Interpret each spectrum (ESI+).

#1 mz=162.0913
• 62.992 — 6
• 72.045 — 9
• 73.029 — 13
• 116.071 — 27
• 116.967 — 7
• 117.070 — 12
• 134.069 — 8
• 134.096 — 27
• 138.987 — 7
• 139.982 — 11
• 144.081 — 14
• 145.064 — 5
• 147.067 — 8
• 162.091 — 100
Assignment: Likely formula C10H11NO ([M+H]+, ion C10H12NO+). It comes off at 5.3 min.

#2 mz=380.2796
• 56.050 — 12 "C3H6N+"
• 67.055 — 7 "C5H7+"
• 74.061 — 46 "C3H8NO+"
• 79.055 — 5 "C6H7+"
• 93.070 — 7 "C7H9+"
• 95.086 — 7 "C7H11+"
• 102.055 — 38 "C4H8NO2+"
• 107.086 — 7 "C8H11+"
• 120.066 — 100 "C4H10NO3+"
• 131.086 — 6 "C10H11+"
• 135.117 — 5 "C10H15+"
• 163.148 — 5 "C12H19+"
• 243.210 — 5
• 261.220 — 6
Assignment: Likely formula C22H37NO4 ([M+H]+, ion C22H38NO4+). Likely class: Carboxylic acids and derivatives. Estimated probability 0.97. It comes off at 5.7 min.

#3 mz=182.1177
• 84.045 — 17 "C4H6NO+ loss of C6H10O"
• 91.055 — 7 "C7H7+ loss of C3H9NO2"
• 93.071 — 12 "C7H9+ loss of C3H7NO2"
• 94.065 — 48 "C6H8N+ loss of C4H8O2"
• 95.086 — 12 "C7H11+ loss of C3H5NO2"
• 108.081 — 47 "C7H10N+ loss of C3H6O2"
• 109.089 — 35
• 119.086 — 26 "C9H11+ loss of CH5NO2"
• 121.102 — 9 "C9H13+ loss of CH3NO2"
• 131.975 — 6
• 136.112 — 100 "C9H14N+ loss of CH2O2"
• 147.081 — 9 "C10H11O+ loss of H2O + NH3"
• 164.107 — 34 "C10H14NO+ loss of H2O"
• 182.117 — 81 "C10H16NO2+ precursor"
Assignment: Likely formula C10H15NO2 ([M+H]+, ion C10H16NO2+). Estimated probability 0.81. It comes off at 5.7 min.

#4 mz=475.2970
• 57.071 — 26 "C4H9+"
• 62.016 — 5
• 80.108 — 6
• 159.929 — 5
• 168.799 — 5
• 181.001 — 5
• 200.180 — 5
• 251.047 — 100 "C12H12O4P+"
• 303.312 — 6
• 307.109 — 71
• 359.092 — 5
• 363.172 — 78 "C20H28O4P+"
• 412.961 — 5
Assignment: [M+H]+ of C28H43O4P; best candidate, uncertain: bis(2,4-ditert-butylphenyl) hydrogen phosphate, CC(C)(C)c1ccc(OP(=O)(O)Oc2ccc(C(C)(C)C)cc2C(C)(C)C)c(C(C)(C)C)c1. Likely class: Organic phosphoric acids and derivatives. Estimated probability 0.56. It comes off at 6.8 min.
Ranked candidates for C28H43O4P [M+H]+: 0.56 bis(2,4-ditert-butylphenyl) hydrogen phosphate, CC(C)(C)c1ccc(OP(=O)(O)Oc2ccc(C(C)(C)C)cc2C(C)(C)C)c(C(C)(C)C)c1 | 0.44 something else

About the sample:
Listed for the study as a whole: Botrytis cinerea, Bacillus subtilis
Mass spectrometer: Q Exactive HF
Method: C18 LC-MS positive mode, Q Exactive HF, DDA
Dataset: Botrytis-Bacillus - Interaction
